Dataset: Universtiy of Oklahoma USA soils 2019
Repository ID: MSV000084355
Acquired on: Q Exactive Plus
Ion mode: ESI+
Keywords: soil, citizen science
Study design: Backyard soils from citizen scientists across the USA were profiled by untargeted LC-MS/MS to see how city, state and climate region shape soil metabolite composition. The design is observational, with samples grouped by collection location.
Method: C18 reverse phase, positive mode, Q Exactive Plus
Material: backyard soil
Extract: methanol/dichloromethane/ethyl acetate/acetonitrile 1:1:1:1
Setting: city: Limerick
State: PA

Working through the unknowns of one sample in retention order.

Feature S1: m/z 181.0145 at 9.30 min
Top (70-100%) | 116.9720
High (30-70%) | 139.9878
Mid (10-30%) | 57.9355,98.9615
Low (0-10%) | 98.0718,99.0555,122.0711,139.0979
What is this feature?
Reads as inorganic or metal-containing ion.

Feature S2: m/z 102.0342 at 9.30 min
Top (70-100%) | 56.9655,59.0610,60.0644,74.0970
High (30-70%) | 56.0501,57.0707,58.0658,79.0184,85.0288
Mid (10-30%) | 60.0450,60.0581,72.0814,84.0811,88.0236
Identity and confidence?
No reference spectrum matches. No confident formula.

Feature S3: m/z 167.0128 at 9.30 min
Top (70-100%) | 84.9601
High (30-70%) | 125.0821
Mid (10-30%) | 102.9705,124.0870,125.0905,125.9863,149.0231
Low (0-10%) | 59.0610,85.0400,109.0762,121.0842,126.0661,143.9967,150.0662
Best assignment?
Reads as inorganic or metal-containing ion. This scan alone may not settle the call.

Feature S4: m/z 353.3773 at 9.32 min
Top (70-100%) | 69.0705 [C5H9+],97.1015 [C7H13+]
High (30-70%) | 55.0549 [C4H7+],57.0706 [C4H9+],71.0861 [C5H11+],83.0859 [C6H11+],111.1168 [C8H15+]
Mid (10-30%) | 85.1015 [C6H13+]
Low (0-10%) | 81.0702 [C6H9+],95.0861 [C7H11+],125.1323 [C9H17+],230.1388,276.0257,312.3270
Best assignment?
Tentatively the lipid FOH 24:1 (C24H48O, [M+H]+).

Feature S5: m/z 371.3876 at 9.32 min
Top (70-100%) | 57.0705 [C4H9+],69.0704 [C5H9+],83.0859 [C6H11+],97.1015 [C7H13+]
High (30-70%) | 55.0550 [C4H7+],71.0860 [C5H11+],111.1171 [C8H15+]
Mid (10-30%) | 85.1014 [C6H13+],101.0600,111.0441,129.0543,147.0650
Low (0-10%) | 81.0704 [C6H9+],125.1324 [C9H17+]
What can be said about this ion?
Ion C24H51O2+, likely [M+H]+ of C24H50O2; structure open.
Structure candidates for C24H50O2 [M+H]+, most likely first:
- tetracosane-1,14-diol, CCCCCCCCCCC(O)CCCCCCCCCCCCCO 8%
- tetracosane-1,15-diol, CCCCCCCCCC(O)CCCCCCCCCCCCCCO 5%
- 1,24-Tetracosanediol, OCCCCCCCCCCCCCCCCCCCCCCCCO 4%
- tetracosane-1,12-diol, CCCCCCCCCCCCC(O)CCCCCCCCCCCO 4%
- not listed 79%

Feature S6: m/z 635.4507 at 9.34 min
Top (70-100%) | 177.0544 [C10H9O3+]
High (30-70%) | 145.0282 [C9H5O2+]
Mid (10-30%) | 117.0335 [C8H5O+]
Low (0-10%) | 89.0388 [C7H5+],149.0596 [C9H9O2+],186.0550
Identity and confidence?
[M+H]+ of C37H62O8; a weak lead is COc1cc(C=CC(=O)OCCCCCCCCCCCCCCCCCCCCCCCC(=O)OCC(O)CO)ccc1O or something close to it. Likely class: Cinnamic acids and derivatives.
Structure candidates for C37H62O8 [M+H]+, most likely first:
- COc1cc(C=CC(=O)OCCCCCCCCCCCCCCCCCCCCCCCC(=O)OCC(O)CO)ccc1O 54%
- not listed 46%

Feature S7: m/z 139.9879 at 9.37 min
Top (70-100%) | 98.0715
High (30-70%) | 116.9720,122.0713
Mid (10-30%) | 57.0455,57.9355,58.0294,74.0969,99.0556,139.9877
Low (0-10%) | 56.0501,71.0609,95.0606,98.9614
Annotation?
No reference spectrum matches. No confident formula.

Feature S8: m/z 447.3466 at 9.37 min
Top (70-100%) | 181.0494 [C9H9O4+]
High (30-70%) | 57.0705 [C4H9+],139.0389 [C7H7O3+]
Mid (10-30%) | 71.0862 [C5H11+],85.1016 [C6H13+],89.0601,133.0858,153.0543 [C8H9O3+]
Low (0-10%) | 99.0081 [C4H3O3+],99.0443 [C5H7O2+],195.1227
What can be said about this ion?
Ion C28H47O4+, likely [M+H]+ of C28H46O4; structure open.
Structure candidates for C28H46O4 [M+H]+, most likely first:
- 6-hydroxy-5-nonadecoxy-3,4-dihydrochromen-2-one, CCCCCCCCCCCCCCCCCCCOc1c(O)ccc2c1CCC(=O)O2 22%
- Cc1c(O)cc2c(c1C(=O)O)OC(C)(CCCC(C)CCCC(C)CCCC(C)C)CC2 13%
- CC(=O)c1c(O)cc(O)c2c1OC(C)(CCCC(C)CCCC(C)CCCC(C)C)CC2 7%
- CC(=O)c1c(O)cc2c(c1O)CCC(C)(CCCC(C)CCCC(C)CCCC(C)C)O2 6%
- not listed 52%

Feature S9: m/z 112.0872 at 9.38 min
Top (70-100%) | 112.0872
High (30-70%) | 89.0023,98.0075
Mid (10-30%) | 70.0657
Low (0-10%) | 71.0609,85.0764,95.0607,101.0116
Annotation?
Ion C5H10N3+, likely [M+H]+ of C5H9N3; structure open.

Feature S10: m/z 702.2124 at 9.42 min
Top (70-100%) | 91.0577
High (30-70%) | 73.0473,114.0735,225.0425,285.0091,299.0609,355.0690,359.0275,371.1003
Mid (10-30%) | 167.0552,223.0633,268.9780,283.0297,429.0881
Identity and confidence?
Reads as siloxane background ion.

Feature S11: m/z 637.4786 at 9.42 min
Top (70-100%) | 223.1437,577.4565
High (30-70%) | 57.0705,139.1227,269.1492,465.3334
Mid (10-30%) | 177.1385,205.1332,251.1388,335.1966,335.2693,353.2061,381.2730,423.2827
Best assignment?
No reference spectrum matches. Candidate ion formulas, none certain: C36H65N2O7+, score 0.51. If C36H65N2O7+: assigned ions: 577.4565 C34H61N2O5+, 465.3334 C26H45N2O5+, 335.2693 C20H35N2O2+, 335.1966 C18H27N2O4+, 269.1492 C13H21N2O4+, 251.1388 C13H19N2O3+, 223.1437 C12H19N2O2+, 205.1332 C12H17N2O+, 177.1385 C11H17N2+, 139.1227 C8H15N2+, 57.0705 C4H9+.

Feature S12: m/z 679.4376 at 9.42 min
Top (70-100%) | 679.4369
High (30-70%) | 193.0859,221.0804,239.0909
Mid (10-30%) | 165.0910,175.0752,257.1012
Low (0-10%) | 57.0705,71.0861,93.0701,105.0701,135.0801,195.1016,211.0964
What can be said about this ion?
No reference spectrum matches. Candidate ion formulas, none certain: C45H59O5+, score 0.08. Fragments with one fitting formula: 105.0701 C8H9+, 93.0701 C7H9+, 71.0861 C5H11+, 57.0705 C4H9+.

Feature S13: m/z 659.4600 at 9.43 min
Top (70-100%) | 659.4585 [precursor]
High (30-70%) | 223.1438 [C12H19N2O2+]
Mid (10-30%) | 57.0706 [C4H9+],139.1228 [C8H15N2+],269.1491 [C13H21N2O4+],599.4374
Low (0-10%) | 177.1382 [C11H17N2+],331.1984 [C17H28N2NaO3+],335.2684,353.2071 [C18H29N2O5+],381.2739,443.3224,487.3149 [C26H44N2NaO5+],577.4587 [C34H61N2O5+ loss of C2H3NaO2]
Which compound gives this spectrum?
Best ion formula, uncertain: C36H64N2NaO7+.

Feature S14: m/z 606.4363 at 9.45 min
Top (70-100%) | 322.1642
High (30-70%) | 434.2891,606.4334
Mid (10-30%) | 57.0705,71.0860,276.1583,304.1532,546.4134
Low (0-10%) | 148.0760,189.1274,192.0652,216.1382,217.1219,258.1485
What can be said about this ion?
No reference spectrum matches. Candidate ion formulas, none certain: C35H60NO7+, score 0.84. If C35H60NO7+: main product ions: 434.2891 C25H40NO5+, 322.1642 C17H24NO5+, 258.1485 C16H20NO2+, 217.1219 C14H17O2+, 216.1382 C14H18NO+, 192.0652 C10H10NO3+, 189.1274 C13H17O+, 148.0760 C9H10NO+, 71.0860 C5H11+, 57.0705 C4H9+.

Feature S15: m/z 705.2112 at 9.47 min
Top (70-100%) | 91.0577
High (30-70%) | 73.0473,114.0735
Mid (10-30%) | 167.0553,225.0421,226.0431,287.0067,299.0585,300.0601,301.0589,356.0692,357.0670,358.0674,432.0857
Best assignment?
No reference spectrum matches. No confident formula.
